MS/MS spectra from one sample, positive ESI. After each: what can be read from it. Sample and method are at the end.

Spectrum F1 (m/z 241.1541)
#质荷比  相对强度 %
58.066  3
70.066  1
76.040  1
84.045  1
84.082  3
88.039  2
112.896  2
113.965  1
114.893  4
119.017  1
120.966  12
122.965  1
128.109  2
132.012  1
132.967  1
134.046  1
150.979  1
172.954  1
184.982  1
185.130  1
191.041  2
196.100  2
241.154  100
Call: Tentative composition C12H21N2O3+. This spectrum alone may not be enough to confirm it. Observed at 0.5 min.

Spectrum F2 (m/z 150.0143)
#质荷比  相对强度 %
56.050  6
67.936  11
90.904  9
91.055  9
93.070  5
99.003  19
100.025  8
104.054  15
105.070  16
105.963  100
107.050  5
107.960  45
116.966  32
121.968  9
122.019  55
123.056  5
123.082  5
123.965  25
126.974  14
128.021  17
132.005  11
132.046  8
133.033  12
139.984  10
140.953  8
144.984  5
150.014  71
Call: Mass differences fit CO to 122.019. Observed at 1.3 min.

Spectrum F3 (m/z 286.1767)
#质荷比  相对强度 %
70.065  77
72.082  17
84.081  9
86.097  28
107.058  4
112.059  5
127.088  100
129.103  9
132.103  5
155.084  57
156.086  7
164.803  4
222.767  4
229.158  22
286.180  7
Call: Tentative composition C13H24N3O4+. This scan alone may not settle the call. Some main peaks are unassigned, so the spectrum may be mixed. Observed at 1.5 min.

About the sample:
Organism: Mus musculus
Acquired on: Q-Exactive
Preparation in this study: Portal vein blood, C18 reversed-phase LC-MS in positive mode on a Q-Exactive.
This injection: latitude and longitude as deposited: 32.84 N, 117.26 W; time: 6 weeks; medium: high-fat diet; genotype: LDLR knockout; method: C18 reversed-phase, positive mode, Q-Exactive; material: portal vein blood; treatment: intermittent hypoxia (IHH)
Title: Mouse Blood Metabolites
